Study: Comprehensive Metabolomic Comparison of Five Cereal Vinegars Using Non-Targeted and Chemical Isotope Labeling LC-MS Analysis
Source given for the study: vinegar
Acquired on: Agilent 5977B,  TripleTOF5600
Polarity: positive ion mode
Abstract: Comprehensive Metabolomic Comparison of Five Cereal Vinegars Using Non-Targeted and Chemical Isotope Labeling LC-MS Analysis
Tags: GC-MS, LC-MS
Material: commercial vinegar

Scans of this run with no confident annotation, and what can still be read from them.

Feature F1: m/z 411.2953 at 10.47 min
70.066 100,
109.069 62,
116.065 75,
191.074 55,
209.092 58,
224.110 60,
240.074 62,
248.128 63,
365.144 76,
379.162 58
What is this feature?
Small ions: 70.066 C4H8N+.

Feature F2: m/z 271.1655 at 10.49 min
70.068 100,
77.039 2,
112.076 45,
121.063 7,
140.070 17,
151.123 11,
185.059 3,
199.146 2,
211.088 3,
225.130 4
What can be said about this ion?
Best ion formula, uncertain: C13H23N2O4+. This ion alone may not settle the call. Much of the strong signal is not assigned to this ion.

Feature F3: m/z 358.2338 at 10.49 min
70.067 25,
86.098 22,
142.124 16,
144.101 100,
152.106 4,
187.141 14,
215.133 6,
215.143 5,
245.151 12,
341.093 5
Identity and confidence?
Small ions: 142.124 C8H16NO+, 86.098 C5H12N+.

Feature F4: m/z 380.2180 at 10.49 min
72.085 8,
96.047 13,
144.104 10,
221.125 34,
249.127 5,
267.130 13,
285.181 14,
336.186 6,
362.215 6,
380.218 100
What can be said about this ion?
No annotation.

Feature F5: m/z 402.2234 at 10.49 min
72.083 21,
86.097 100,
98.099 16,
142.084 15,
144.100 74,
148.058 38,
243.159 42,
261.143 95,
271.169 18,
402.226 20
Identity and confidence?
Small ions: 86.097 C5H12N+.

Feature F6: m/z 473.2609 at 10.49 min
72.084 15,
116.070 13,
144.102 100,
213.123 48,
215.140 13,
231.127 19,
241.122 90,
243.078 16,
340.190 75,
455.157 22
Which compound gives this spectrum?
Small ions: 116.070 C5H10NO2+.

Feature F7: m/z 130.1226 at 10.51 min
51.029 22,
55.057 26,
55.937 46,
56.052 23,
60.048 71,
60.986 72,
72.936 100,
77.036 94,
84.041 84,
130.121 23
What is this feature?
Best ion formula, uncertain: C7H16NO+. Much of the strong signal is not assigned to this ion.

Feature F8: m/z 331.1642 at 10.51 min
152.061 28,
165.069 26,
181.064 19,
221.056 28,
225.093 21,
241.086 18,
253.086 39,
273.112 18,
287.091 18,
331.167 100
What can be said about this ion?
Unknown.

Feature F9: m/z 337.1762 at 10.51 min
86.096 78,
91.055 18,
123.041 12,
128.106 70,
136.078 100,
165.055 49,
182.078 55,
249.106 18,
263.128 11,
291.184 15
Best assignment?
Small ions: 91.055 C7H7+, 86.096 C5H12N+.

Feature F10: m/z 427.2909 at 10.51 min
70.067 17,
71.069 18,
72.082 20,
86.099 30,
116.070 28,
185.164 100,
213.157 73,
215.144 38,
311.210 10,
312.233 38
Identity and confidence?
C21H39N4O5+; most likely C21H38N4O5 as [M+H]+. No structure assigned.
Peak formulas, by exact mass: m/z 72.082 C4H10N+; m/z 116.070 C5H10NO2+; m/z 185.164 C10H21N2O+; m/z 215.144 C15H19O+; m/z 312.233 C19H28N4+•
Candidates for C21H38N4O5 [M+H]+, with the chance of each: CC(C)CC(NC(=O)C(N)C(C)C)C(=O)N1CCCC1C(=O)NC(C(=O)O)C(C)C, p=5%; CCC(C)C(NC(=O)C(N)C(C)C)C(=O)NC(C(=O)N1CCCC1C(=O)O)C(C)C (in silico), p=3%; CC(C)CC(NC(=O)C(N)C(C)C)C(=O)NC(C(=O)N1CCCC1C(=O)O)C(C)C (in silico), p=3%; CCC(C)C(N)C(=O)NC(C(=O)NC(C(=O)N1CCCC1C(=O)O)C(C)C)C(C)C (in silico), p=3%; CC(C)CC(N)C(=O)NC(C(=O)NC(C(=O)N1CCCC1C(=O)O)C(C)C)C(C)C (in silico), p=3%; not listed, p=83%

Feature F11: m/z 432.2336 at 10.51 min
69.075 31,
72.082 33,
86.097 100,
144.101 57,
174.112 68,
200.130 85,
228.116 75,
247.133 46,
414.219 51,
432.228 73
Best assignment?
Small ions: 86.097 C5H12N+.

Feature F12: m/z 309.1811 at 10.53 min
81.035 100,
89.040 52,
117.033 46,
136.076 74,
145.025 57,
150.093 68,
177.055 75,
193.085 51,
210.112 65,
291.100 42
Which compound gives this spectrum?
Candidate ion formulas, none certain: C16H25N2O4+ (74% of fragment height). Top candidate: [M+H]+ of C16H24N2O4. Assuming C16H25N2O4+: peaks explained: 210.112 C11H16NO3+, 193.085 C11H13O3+, 177.055 C10H9O3+, 145.025 C4H5N2O4+, 136.076 C8H10NO+, 117.033 C8H5O+, 81.035 C5H5O+.

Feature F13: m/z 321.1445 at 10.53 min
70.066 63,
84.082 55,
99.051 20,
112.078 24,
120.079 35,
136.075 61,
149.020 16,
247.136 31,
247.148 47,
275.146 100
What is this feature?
Small ions: 84.082 C5H10N+, 70.066 C4H8N+.

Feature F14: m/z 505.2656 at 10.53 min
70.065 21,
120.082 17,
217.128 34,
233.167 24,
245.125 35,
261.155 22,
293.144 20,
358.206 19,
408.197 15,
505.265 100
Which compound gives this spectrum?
Best ion formula, uncertain: C25H37N4O7+.
Peak formulas, by exact mass: m/z 70.065 C4H8N+; m/z 120.082 C8H10N+; m/z 233.167 C14H21N2O+; m/z 245.125 C9H17N4O4+; m/z 261.155 C10H21N4O4+; m/z 358.206 C24H26N2O+•; m/z 505.265 C25H37N4O7+ precursor

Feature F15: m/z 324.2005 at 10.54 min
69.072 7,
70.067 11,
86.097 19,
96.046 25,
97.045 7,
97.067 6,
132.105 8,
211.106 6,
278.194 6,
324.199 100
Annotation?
Small ions: 86.097 C5H12N+.

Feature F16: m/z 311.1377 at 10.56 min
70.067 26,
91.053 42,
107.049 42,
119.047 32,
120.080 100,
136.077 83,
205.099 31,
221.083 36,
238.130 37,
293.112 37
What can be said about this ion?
C18H19N2O3+; most likely C18H18N2O3 as [M+H]+. No structure assigned.
Peak formulas, by exact mass: m/z 91.053 C7H7+; m/z 107.049 C7H7O+; m/z 120.080 C8H10N+; m/z 136.077 C8H10NO+; m/z 205.099 C11H13N2O2+; m/z 221.083 C15H11NO+•
Candidates for C18H18N2O3 [M+H]+, with the chance of each: cyclo(L-Tyr-Phe), O=C1NC(Cc2ccc(O)cc2)C(=O)NC1Cc1ccccc1, p=29%; not listed, p=71%

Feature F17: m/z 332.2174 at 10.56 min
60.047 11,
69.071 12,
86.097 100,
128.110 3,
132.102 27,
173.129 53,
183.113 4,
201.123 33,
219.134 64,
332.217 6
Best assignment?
Tentatively Leu-Ser-Ile, CCC(C)C(NC(=O)C(CO)NC(=O)C(N)CC(C)C)C(=O)O or a related isomer (C15H29N3O5, [M+H]+).
Peak formulas, by exact mass: m/z 86.097 C5H12N+; m/z 132.102 C6H14NO2+; m/z 173.129 C8H17N2O2+; m/z 201.123 C9H17N2O3+; m/z 219.134 C9H19N2O4+; m/z 332.217 C15H30N3O5+ precursor
Candidates for C15H29N3O5 [M+H]+, with the chance of each: Ile-Ser-Ile, CCC(C)C(N)C(=O)NC(CO)C(=O)NC(C(=O)O)C(C)CC, p=11%; Leu-Ser-Leu, CC(C)CC(N)C(=O)NC(CO)C(=O)NC(CC(C)C)C(=O)O, p=6%; Ile-Ser-Leu, CCC(C)C(N)C(=O)NC(CO)C(=O)NC(CC(C)C)C(=O)O, p=4%; Leu-Ser-Ile, CCC(C)C(NC(=O)C(CO)NC(=O)C(N)CC(C)C)C(=O)O, p=4%; not listed, p=75%

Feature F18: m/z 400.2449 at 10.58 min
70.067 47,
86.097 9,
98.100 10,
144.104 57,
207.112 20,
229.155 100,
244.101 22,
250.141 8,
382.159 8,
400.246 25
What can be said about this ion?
C19H34N3O6+; most likely C19H33N3O6 as [M+H]+. No structure assigned.

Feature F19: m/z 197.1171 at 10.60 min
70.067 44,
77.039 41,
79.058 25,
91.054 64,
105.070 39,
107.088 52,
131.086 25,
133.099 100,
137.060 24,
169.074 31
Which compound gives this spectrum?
Small ions: 131.086 C10H11+, 105.070 C8H9+, 91.054 C7H7+, 77.039 C6H5+.

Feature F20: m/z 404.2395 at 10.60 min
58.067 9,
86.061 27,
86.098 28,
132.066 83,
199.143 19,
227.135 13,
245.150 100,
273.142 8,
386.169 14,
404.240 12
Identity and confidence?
Small ions: 132.066 C5H10NO3+, 86.061 C4H8NO+.

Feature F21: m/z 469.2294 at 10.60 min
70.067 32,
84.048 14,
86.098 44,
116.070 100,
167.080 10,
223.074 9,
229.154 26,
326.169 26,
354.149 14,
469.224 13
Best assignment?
C21H33N4O8+; most likely C21H32N4O8 as [M+H]+. No structure assigned.
Peak formulas, by exact mass: m/z 116.070 C5H10NO2+; m/z 229.154 C11H21N2O3+
Candidates for C21H34N4O9 [M+H-H2O]+, with the chance of each: CCC(C)C(NC(=O)C(CCC(=O)O)NC(=O)C(N)CCC(=O)O)C(=O)N1CCCC1C(=O)O (in silico), p=14%; not listed, p=86%

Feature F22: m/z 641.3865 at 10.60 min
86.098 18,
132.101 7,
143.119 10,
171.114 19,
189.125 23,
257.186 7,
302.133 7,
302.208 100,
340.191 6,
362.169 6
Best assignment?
Small ions: 143.119 C7H15N2O+.

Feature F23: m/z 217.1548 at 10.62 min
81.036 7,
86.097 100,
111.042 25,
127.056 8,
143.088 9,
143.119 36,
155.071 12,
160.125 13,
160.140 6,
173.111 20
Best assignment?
Best ion formula, uncertain: C10H21N2O3+. The call may need more than this one scan.

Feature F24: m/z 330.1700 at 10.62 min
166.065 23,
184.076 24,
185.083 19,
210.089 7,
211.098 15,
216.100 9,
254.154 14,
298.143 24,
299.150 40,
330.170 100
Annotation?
Precursor loses CH4O to 298.143. Candidate ion formulas, none certain: C19H24NO4+ (77% of fragment height). Assuming C19H24NO4+: peaks explained: 298.143 C18H20NO3+, 254.154 C17H20NO+, 184.076 C12H10NO+, 166.065 C12H8N+.

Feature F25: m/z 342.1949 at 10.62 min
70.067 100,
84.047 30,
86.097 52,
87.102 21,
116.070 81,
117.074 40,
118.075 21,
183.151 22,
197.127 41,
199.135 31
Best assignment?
Small ions: 116.070 C5H10NO2+, 86.097 C5H12N+.

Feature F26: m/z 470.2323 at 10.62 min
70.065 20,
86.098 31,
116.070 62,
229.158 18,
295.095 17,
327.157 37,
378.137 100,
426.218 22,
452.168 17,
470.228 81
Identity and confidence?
Best ion formula, uncertain: C21H33N4O8+. What was isolated is the M+1 isotope of that ion.

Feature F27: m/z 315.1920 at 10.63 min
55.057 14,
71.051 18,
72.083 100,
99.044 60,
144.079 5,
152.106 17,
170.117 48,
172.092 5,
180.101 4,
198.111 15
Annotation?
C15H27N2O5+; most likely C15H26N2O5 as [M+H]+. No structure assigned.

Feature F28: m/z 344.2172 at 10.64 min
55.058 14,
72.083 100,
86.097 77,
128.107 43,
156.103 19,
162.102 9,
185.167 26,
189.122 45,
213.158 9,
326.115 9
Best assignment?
Small ions: 156.103 C8H14NO2+, 86.097 C5H12N+.

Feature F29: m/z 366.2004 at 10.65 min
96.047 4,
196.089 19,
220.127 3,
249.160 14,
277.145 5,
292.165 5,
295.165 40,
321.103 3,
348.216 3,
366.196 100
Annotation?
Candidate ion formulas, none certain: C18H28N3O5+ (72% of fragment height).

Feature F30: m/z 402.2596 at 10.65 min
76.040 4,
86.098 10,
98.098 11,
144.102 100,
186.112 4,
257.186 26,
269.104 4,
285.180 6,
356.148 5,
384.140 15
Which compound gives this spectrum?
Best ion formula, uncertain: C19H36N3O6+.
Peak formulas, by exact mass: m/z 76.040 C2H6NO2+; m/z 98.098 C6H12N+; m/z 144.102 C7H14NO2+; m/z 186.112 C9H16NO3+; m/z 257.186 C13H25N2O3+; m/z 285.180 C14H25N2O4+
